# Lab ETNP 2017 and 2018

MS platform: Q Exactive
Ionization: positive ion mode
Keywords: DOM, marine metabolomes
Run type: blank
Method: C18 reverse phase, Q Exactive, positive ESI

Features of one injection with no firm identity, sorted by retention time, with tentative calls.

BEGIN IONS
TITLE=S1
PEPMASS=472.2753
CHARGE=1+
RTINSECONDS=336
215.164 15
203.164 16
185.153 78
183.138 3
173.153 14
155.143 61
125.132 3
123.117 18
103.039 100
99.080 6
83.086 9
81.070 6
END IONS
Likely formula C20H38O11 ([M+NH4]+, ion C20H42NO11+).
Peaks:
- 215.164 C12H23O3+
- 203.164 C11H23O3+
- 185.153 C11H21O2+
- 173.153 C10H21O2+
- 155.143 C10H19O+
- 103.039 C4H7O3+
- 99.080 C6H11O+
- 83.086 C6H11+
- 81.070 C6H9+

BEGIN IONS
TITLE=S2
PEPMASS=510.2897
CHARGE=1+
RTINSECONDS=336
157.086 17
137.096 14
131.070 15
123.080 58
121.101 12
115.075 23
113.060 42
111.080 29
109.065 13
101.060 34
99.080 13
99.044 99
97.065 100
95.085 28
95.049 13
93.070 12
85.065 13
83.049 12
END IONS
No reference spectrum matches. Formula candidates: C27H44NO6S+ 0.28. Small ions: 157.086 C8H13O3+, 115.075 C6H11O2+, 113.060 C6H9O2+, 111.080 C7H11O+, 109.065 C7H9O+, 101.060 C5H9O2+, 99.080 C6H11O+, 99.044 C5H7O2+, 97.065 C6H9O+, 95.085 C7H11+, 95.049 C6H7O+, 93.070 C7H9+, 85.065 C5H9O+, 83.049 C5H7O+.

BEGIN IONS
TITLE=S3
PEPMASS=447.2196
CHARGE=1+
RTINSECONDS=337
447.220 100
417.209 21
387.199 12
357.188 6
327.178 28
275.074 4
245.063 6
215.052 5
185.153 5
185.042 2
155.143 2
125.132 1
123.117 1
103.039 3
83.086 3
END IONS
Likely formula C19H36O10 ([M+Na]+, ion C19H36NaO10+). Another ion of the same compound would help confirm this.
Peaks:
- 447.220 precursor
- 417.209 C18H34NaO9+
- 387.199 C17H32NaO8+
- 357.188 C16H30NaO7+
- 327.178 C15H28NaO6+
- 275.074 C9H16NaO8+
- 245.063 C8H14NaO7+
- 215.052 C7H12NaO6+
- 185.153 C11H21O2+
- 185.042 C6H10NaO5+
- 155.143 C10H19O+
- 103.039 C4H7O3+
- 83.086 C6H11+

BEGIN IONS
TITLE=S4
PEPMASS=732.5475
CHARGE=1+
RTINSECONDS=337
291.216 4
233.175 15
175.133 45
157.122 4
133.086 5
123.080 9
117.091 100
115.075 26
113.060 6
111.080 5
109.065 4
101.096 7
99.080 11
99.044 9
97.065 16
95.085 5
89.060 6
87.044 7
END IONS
[M+NH4]+ of C36H74O13; best candidate, uncertain: PPG (12), CC(O)COC(C)COC(C)COC(C)COC(C)COC(C)COC(C)COC(C)COC(C)COC(C)COC(C)COC(C)CO. Likely class: Organooxygen compounds.
Candidates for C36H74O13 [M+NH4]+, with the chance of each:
- PPG (12), CC(O)COC(C)COC(C)COC(C)COC(C)COC(C)COC(C)COC(C)COC(C)COC(C)COC(C)COC(C)CO, p=67%
- OCCCOCCCOCCCOCCCOCCCOCCCOCCCOCCCOCCCOCCCOCCCOCCCO, p=5%
- other, p=28%
Peaks:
- 291.216 C15H31O5+
- 233.175 C12H25O4+
- 175.133 C9H19O3+
- 157.122 C9H17O2+
- 133.086 C6H13O3+
- 117.091 C6H13O2+
- 115.075 C6H11O2+
- 113.060 C6H9O2+
- 111.080 C7H11O+
- 101.096 C6H13O+
- 99.080 C6H11O+
- 99.044 C5H7O2+
- 97.065 C6H9O+
- 95.085 C7H11+
- 89.060 C4H9O2+
- 87.044 C4H7O2+

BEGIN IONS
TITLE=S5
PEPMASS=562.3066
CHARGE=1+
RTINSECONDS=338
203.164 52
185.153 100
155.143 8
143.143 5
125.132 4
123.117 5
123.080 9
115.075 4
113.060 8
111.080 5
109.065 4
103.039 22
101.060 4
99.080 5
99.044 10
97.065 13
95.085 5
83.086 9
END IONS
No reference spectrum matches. Formula candidates: C23H48NO14+ 0.44; C36H40N3O3+ 0.10. Small ions: 155.143 C10H19O+, 113.060 C6H9O2+, 103.039 C4H7O3+, 99.044 C5H7O2+, 97.065 C6H9O+, 83.086 C6H11+.

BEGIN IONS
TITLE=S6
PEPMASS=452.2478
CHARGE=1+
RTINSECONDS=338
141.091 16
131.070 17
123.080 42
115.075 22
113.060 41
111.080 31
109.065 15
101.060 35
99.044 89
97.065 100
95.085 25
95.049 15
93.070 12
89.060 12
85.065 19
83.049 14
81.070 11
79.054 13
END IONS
Likely formula C20H34O10 ([M+NH4]+, ion C20H38NO10+).
Peaks:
- 115.075 C6H11O2+
- 113.060 C6H9O2+
- 111.080 C7H11O+
- 109.065 C7H9O+
- 101.060 C5H9O2+
- 99.044 C5H7O2+
- 97.065 C6H9O+
- 95.085 C7H11+
- 95.049 C6H7O+
- 93.070 C7H9+
- 89.060 C4H9O2+
- 85.065 C5H9O+
- 83.049 C5H7O+
- 81.070 C6H9+
- 79.054 C6H7+

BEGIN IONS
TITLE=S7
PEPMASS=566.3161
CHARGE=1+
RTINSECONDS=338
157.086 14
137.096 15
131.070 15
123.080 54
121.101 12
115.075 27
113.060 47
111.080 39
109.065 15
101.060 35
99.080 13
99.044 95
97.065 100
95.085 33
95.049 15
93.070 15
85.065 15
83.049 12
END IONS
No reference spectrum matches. Formula candidates: C26H48NO12+ 0.53. The first would be C26H44O12 as [M+NH4]+. Assuming C26H48NO12+: assigned ions: 157.086 C8H13O3+, 115.075 C6H11O2+, 113.060 C6H9O2+, 111.080 C7H11O+, 109.065 C7H9O+, 101.060 C5H9O2+, 99.080 C6H11O+, 99.044 C5H7O2+, 97.065 C6H9O+, 95.085 C7H11+, 95.049 C6H7O+, 93.070 C7H9+, 85.065 C5H9O+, 83.049 C5H7O+.

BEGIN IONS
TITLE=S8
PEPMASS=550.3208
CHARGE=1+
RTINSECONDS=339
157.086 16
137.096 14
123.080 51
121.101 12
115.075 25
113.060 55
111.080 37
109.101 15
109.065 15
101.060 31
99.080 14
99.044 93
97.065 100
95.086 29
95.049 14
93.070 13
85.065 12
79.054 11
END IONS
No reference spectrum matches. Formula candidates: C26H48NO11+ 0.30. Small ions: 157.086 C8H13O3+, 115.075 C6H11O2+, 113.060 C6H9O2+, 111.080 C7H11O+, 109.101 C8H13+, 109.065 C7H9O+, 101.060 C5H9O2+, 99.080 C6H11O+, 99.044 C5H7O2+, 97.065 C6H9O+, 95.086 C7H11+, 95.049 C6H7O+, 93.070 C7H9+, 85.065 C5H9O+, 79.054 C6H7+.

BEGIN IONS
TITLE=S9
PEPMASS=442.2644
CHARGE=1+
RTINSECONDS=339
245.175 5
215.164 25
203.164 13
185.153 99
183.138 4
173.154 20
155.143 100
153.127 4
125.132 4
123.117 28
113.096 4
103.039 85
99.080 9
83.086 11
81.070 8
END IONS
Likely formula C19H36O10 ([M+NH4]+, ion C19H40NO10+).
Peaks:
- 245.175 C13H25O4+
- 215.164 C12H23O3+
- 203.164 C11H23O3+
- 185.153 C11H21O2+
- 183.138 C11H19O2+
- 173.154 C10H21O2+
- 155.143 C10H19O+
- 153.127 C10H17O+
- 103.039 C4H7O3+
- 99.080 C6H11O+
- 83.086 C6H11+
- 81.070 C6H9+

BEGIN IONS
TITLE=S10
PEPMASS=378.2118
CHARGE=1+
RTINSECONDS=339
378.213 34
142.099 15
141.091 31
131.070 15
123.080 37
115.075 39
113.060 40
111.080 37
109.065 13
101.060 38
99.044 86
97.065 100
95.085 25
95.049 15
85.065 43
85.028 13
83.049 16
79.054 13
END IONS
The ion is C17H32NO8+. This scan alone may not settle the call.
Candidates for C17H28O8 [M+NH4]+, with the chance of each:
- C(OCC(COCC1CO1)(COCC1CO1)COCC1CO1)C1CO1, p=20%
- other, p=80%
Peaks:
- 378.213 precursor
- 115.075 C6H11O2+
- 113.060 C6H9O2+
- 111.080 C7H11O+
- 109.065 C7H9O+
- 101.060 C5H9O2+
- 99.044 C5H7O2+
- 97.065 C6H9O+
- 95.085 C7H11+
- 95.049 C6H7O+
- 85.065 C5H9O+
- 85.028 C4H5O2+
- 83.049 C5H7O+
- 79.054 C6H7+

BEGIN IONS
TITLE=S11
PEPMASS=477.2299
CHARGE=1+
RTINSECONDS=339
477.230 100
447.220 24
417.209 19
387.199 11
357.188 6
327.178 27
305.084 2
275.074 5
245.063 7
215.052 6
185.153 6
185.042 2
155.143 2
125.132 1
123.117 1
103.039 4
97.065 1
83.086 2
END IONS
Ion formula probably C20H38NaO11+.
Peaks:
- 477.230 precursor
- 447.220 C19H36NaO10+
- 417.209 C18H34NaO9+
- 387.199 C17H32NaO8+
- 357.188 C16H30NaO7+
- 327.178 C15H28NaO6+
- 305.084 C10H18NaO9+
- 275.074 C9H16NaO8+
- 245.063 C8H14NaO7+
- 215.052 C7H12NaO6+
- 185.153 C11H21O2+
- 185.042 C6H10NaO5+
- 155.143 C10H19O+
- 103.039 C4H7O3+
- 83.086 C6H11+

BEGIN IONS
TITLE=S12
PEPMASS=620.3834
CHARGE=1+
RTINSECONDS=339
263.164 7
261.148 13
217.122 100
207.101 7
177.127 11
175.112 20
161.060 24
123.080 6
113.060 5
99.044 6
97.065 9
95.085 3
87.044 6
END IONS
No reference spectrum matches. Formula: undetermined. Small ions: 99.044 C5H7O2+, 97.065 C6H9O+, 87.044 C4H7O2+.

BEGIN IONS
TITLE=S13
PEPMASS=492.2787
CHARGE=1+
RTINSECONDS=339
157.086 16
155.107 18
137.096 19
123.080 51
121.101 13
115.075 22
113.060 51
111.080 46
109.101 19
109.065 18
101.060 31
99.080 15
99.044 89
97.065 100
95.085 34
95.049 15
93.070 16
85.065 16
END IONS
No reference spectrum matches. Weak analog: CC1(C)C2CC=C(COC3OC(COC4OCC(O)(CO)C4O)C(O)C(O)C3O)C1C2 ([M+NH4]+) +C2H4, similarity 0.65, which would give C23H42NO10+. Formula candidates: C27H42NO5S+ 0.45. Small ions: 157.086 C8H13O3+, 155.107 C9H15O2+, 115.075 C6H11O2+, 113.060 C6H9O2+, 111.080 C7H11O+, 109.101 C8H13+, 109.065 C7H9O+, 101.060 C5H9O2+, 99.080 C6H11O+, 99.044 C5H7O2+, 97.065 C6H9O+, 95.085 C7H11+, 95.049 C6H7O+, 93.070 C7H9+, 85.065 C5H9O+.

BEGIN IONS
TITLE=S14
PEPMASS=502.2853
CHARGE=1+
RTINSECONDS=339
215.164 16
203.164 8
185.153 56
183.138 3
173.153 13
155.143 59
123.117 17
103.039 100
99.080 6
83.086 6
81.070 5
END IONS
Likely formula C21H40O12 ([M+NH4]+, ion C21H44NO12+).
Peaks:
- 215.164 C12H23O3+
- 203.164 C11H23O3+
- 185.153 C11H21O2+
- 173.153 C10H21O2+
- 155.143 C10H19O+
- 103.039 C4H7O3+
- 99.080 C6H11O+
- 83.086 C6H11+
- 81.070 C6H9+

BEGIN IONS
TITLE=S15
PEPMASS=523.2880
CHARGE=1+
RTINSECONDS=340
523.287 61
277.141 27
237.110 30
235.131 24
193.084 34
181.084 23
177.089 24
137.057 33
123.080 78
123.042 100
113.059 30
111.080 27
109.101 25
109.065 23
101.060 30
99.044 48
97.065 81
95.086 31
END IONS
Ion formula probably C26H44NaO9+. The call may need more than this one scan.
Peaks:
- 523.287 precursor
- 277.141 C14H22NaO4+
- 237.110 C11H18NaO4+
- 235.131 C12H20NaO3+
- 193.084 C9H14NaO3+
- 181.084 C8H14NaO3+
- 177.089 C9H14NaO2+
- 137.057 C6H10NaO2+
- 123.042 C5H8NaO2+
- 113.059 C6H9O2+
- 111.080 C7H11O+
- 109.101 C8H13+
- 109.065 C7H9O+
- 101.060 C5H9O2+
- 99.044 C5H7O2+
- 97.065 C6H9O+
- 95.086 C7H11+
